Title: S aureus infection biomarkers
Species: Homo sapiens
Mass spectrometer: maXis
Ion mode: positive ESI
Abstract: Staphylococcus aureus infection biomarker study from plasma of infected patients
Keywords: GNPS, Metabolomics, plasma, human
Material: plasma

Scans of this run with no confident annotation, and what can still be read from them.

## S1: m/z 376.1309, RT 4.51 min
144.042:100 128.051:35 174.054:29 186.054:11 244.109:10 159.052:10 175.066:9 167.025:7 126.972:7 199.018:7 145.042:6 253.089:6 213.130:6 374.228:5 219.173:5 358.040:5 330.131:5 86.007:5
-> [M+H]+ of C18H21N3O4S; a weak lead is Cc1onc(-c2ccccc2)c1C(=O)NCC1NC(C(=O)O)C(C)(C)S1 or something close to it. (p = 0.52).
Assigned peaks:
- 174.054: C10H8NO2+
- 167.025: C7H7N2OS+
- 144.042: C9H6NO+
- 128.051: C6H10NS+
- 86.007: C3H4NS+
Candidates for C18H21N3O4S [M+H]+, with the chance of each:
- Cc1onc(-c2ccccc2)c1C(=O)NCC1NC(C(=O)O)C(C)(C)S1, p=0.43
- other, p=0.57

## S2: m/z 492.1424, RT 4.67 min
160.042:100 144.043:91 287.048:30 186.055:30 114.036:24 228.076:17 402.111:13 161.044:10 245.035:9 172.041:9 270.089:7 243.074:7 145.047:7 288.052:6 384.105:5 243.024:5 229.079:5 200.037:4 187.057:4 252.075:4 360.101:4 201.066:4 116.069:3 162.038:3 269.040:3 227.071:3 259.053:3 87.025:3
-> Tentative composition C22H26N3O8S+. (p = 0.69).
Assigned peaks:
- 243.074: C13H11N2O3+
- 172.041: C7H10NO2S+
- 160.042: C6H10NO2S+
- 144.043: C9H6NO+
- 114.036: C5H8NS+

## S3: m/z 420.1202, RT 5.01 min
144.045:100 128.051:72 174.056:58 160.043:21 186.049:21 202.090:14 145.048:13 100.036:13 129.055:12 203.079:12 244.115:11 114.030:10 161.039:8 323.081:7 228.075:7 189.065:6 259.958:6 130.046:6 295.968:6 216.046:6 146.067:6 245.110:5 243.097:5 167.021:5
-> [M+H]+ of C19H21N3O6S, probably Cc1onc(-c2ccccc2)c1C(=O)NC(C(=O)O)C1NC(C(=O)O)C(C)(C)S1. Class: Carboxylic acids and derivatives. (p = 0.83).
Assigned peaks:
- 323.081: C18H15N2O2S+ loss of CH7NO4
- 228.075: C12H10N3O2+
- 203.079: C11H11N2O2+ from *NC(=O)c1c(-c2ccccc2)noc1C
- 202.090: C9H16NO2S+
- 189.065: C10H9N2O2+
- 186.049: C6H8N3O4+
- 174.056: C7H12NO2S+
- 160.043: C6H10NO2S+ from *C1NC(C(=O)O)C(C)(C)S1
- 128.051: C6H10NS+
Candidates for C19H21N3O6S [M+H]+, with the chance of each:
- Cc1onc(-c2ccccc2)c1C(=O)NC(C(=O)O)C1NC(C(=O)O)C(C)(C)S1, p=0.83
- other, p=0.17

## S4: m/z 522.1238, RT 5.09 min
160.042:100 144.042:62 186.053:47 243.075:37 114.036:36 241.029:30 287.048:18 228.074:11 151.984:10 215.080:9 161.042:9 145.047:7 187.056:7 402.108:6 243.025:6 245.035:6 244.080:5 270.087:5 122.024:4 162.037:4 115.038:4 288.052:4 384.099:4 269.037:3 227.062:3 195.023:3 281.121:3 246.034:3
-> Candidate ion formulas, none certain: C15H30N3O13P2+ (score 0.25, explains 100%).

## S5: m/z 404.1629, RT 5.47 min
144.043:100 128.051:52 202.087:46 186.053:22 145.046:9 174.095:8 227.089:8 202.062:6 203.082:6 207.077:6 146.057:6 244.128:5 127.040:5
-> Tentative composition C20H26N3O4S+. (p = 0.60).
Assigned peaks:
- 244.128: C10H18N3O4+
- 227.089: C15H15S+
- 202.087: C9H16NO2S+
- 174.095: C8H16NOS+
- 144.043: C9H6NO+
- 128.051: C6H10NS+
- 127.040: C6H7O3+
Candidates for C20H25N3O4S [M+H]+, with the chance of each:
- CCOC(=O)C1NC(CNC(=O)c2c(-c3ccccc3)noc2C)SC1(C)C (in silico), p=0.17
- other, p=0.83

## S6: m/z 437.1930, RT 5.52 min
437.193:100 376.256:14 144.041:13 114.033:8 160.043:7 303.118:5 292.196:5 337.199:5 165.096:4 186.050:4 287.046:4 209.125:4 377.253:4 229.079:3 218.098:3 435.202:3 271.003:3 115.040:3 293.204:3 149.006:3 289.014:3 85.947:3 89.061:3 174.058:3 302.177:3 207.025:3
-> Ion formula C24H30NaO6+; adduct and structure open. This ion alone may not settle the call.

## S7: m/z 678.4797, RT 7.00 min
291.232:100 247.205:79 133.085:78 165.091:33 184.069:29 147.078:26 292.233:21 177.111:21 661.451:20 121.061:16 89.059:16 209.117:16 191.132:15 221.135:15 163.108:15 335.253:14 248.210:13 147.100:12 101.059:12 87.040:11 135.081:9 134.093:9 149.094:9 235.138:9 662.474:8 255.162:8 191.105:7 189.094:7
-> Tentative composition C35H68NO11+. A better scan would help confirm this. (p = 0.69).
Assigned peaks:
- 661.451: C35H65O11+ loss of NH3
- 335.253: C21H35O3+
- 291.232: C19H31O2+
- 247.205: C17H27O+
- 221.135: C10H21O5+
- 209.117: C12H17O3+
- 191.105: C12H15O2+
- 177.111: C8H17O4+
- 165.091: C10H13O2+
- 149.094: C10H13O+
- 147.100: C7H15O3+
- 147.078: C10H11O+
- 135.081: C9H11O+
- 133.085: C6H13O3+
- 101.059: C5H9O2+
- 89.059: C4H9O2+
Candidates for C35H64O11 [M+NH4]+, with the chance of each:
- CCCCCCCCCc1ccc(OCCOCCOCCOCCOCCOCCOCCOCCOCCOCCO)cc1, p=0.17
- CCCCCCC(C)(C)c1ccc(OCCOCCOCCOCCOCCOCCOCCOCCOCCOCCO)cc1, p=0.10
- other, p=0.73

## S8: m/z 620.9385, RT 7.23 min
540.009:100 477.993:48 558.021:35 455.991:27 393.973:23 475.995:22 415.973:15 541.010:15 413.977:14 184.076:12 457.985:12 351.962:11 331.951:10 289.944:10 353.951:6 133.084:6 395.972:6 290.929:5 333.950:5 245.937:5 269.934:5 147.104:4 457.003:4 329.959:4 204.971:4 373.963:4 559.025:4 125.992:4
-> Reads as inorganic or metal-containing ion. (p = 0.80)

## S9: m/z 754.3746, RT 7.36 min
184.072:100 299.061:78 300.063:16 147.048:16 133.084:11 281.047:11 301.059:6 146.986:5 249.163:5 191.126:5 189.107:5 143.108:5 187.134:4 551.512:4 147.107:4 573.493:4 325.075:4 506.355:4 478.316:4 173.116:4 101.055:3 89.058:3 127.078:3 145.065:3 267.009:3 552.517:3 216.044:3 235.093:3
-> Reads as siloxane background ion. A better scan would help confirm this. (p = 0.81)

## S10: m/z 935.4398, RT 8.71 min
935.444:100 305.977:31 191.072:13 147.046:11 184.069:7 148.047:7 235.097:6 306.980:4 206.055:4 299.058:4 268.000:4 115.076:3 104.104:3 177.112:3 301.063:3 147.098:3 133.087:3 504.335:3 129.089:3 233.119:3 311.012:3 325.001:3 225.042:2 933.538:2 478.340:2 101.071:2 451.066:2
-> Low-mass fragments fit 115.076 C6H11O2+, 101.071 C4H9N2O+.
